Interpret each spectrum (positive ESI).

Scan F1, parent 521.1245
317.0656/1.00(C16H13O7+) 163.0388/0.78 318.0684/0.17 302.0422/0.14(C15H10O7+•) 187.0601/0.13(C8H11O5+) 145.0283/0.12(C9H5O2+) 164.0424/0.10 177.0545/0.10(C10H9O3+) 127.0388/0.09(C6H7O3+) 117.0333/0.07(C8H5O+) 135.0437/0.07(C8H7O2+) 100.1116/0.06 97.0276/0.05(C5H5O2+) 109.0279/0.04(C6H5O2+) 517.2272/0.04 181.0858/0.04 147.0433/0.04 145.0493/0.04 319.0726/0.04 285.0390/0.03
Call: Tentative composition C24H25O13+. Confidence 0.55. Retention 194 s.
Ranked candidates for C24H24O13 [M+H]+: COc1cc(-c2oc3cc(O)cc(O)c3c(=O)c2OC2OC(CO)C(O)C(OC(C)=O)C2O)ccc1O (0.15) | isorhamnetin 3-(6''-acetylgalactoside), COc1cc(-c2oc3cc(O)cc(O)c3c(=O)c2OC2OC(COC(C)=O)C(O)C(O)C2O)ccc1O (0.09) | not listed (0.76)

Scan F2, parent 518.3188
518.3240/1.00(C26H49NO7P+ (precursor)) 184.0733/0.80(C5H15NO4P+) 104.1064/0.71(C5H14NO+) 124.9996/0.26(C2H6O4P+) 185.0763/0.07 500.3122/0.06(C26H47NO6P+ (H2O lost)) 323.1597/0.06 105.1096/0.04 501.3135/0.03 166.0627/0.03(C5H13NO3P+)
Call: Ion C26H49NO7P+, likely [M+H]+ of C26H48NO7P; structure open. Class: Glycerophospholipids. Confidence 0.87. Retention 364 s.

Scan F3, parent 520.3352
520.3394/1.00(C26H51NO7P+ (precursor)) 104.1067/0.73(C5H14NO+) 184.0733/0.73(C5H15NO4P+) 124.9995/0.30(C2H6O4P+) 502.3282/0.11(C26H49NO6P+ (H2O lost)) 105.1092/0.05 185.0769/0.04 107.9666/0.03 166.0629/0.03 98.9844/0.03 184.8897/0.03 95.0856/0.03 335.2595/0.03 158.9632/0.03 503.3333/0.03 518.3239/0.03 163.0372/0.02
Call: Ion C26H51NO7P+, likely [M+H]+ of C26H50NO7P; structure open. Class: Glycerophospholipids. Confidence 0.94. Retention 388 s.

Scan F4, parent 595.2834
335.2580/1.00(C21H35O3+) 336.2614/0.22 155.0098/0.16(C3H8O5P+) 98.9836/0.13(H4O4P+) 261.2200/0.09(C18H29O+) 95.0848/0.09(C7H11+) 243.2097/0.06(C18H27+) 415.2262/0.06 121.1001/0.05(C9H13+) 109.1000/0.05(C8H13+) 335.0735/0.04(C9H20O11P+) 109.0266/0.04 135.1163/0.04(C10H15+) 119.0857/0.04 559.2657/0.04 317.0626/0.04 107.0854/0.04 105.0700/0.03 337.2622/0.03 262.2259/0.03
Call: Likely the lipid LPI 18:3 (C27H47O12P, [M+H]+). Confidence 0.77. Retention 393 s.

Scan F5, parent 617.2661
617.2680/1.00(C27H47NaO12P+ (precursor)) 437.2063/0.10(C21H35NaO6P+) 283.0186/0.05(C6H13NaO9P+) 95.0848/0.04(C7H11+) 121.0999/0.03(C9H13+) 107.0850/0.03(C8H11+) 335.2588/0.02 176.9917/0.02(C3H7NaO5P+) 120.9665/0.02 265.0080/0.02(C6H11NaO8P+) 203.0528/0.02(C6H12NaO6+) 375.2499/0.02(C21H36NaO4+) 438.2082/0.02 195.0010/0.02 455.2156/0.01(C21H37NaO7P+) 599.2587/0.01(C27H45NaO11P+ (H2O lost)) 373.9640/0.01 184.8867/0.01 107.9653/0.01 133.1000/0.01(C10H13+) 128.9550/0.01 475.9923/0.01
Call: Likely the lipid LPI 18:3 (C27H47O12P, [M+Na]+). This ion alone may not settle the call. Confidence 0.72. Retention 394 s.

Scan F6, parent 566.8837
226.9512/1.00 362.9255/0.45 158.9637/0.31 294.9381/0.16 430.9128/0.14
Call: Likely inorganic or metal-containing ion. Confidence 0.80. Retention 576 s.

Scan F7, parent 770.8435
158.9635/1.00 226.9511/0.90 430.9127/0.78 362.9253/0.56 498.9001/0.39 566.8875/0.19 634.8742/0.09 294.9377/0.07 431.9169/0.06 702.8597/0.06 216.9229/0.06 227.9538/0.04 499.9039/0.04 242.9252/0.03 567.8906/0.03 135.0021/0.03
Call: Probably not a sample metabolite as such: salt cluster ion, C11H7O18F6Na10+. Confidence 0.90. Retention 587 s.

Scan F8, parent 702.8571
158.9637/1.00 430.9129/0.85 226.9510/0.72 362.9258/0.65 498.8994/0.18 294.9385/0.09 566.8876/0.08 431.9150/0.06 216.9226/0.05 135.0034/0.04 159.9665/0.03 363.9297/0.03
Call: Probably not a sample metabolite as such: salt cluster ion, C10H6O16F6Na9+. Confidence 0.91. Retention 588 s.

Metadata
Species: Aruncus dioicus
Mass spectrometer: maXis
Preparation in this study: Aerial material freeze-dried and extracted three times with methanol; analysed by LC-MS/MS on a Bruker maXis instrument.
Sample metadata: material: aerial parts (freeze-dried); extract: methanol; method: Bruker maXis
Project: Aruncus dioicus aerial extract
MassIVE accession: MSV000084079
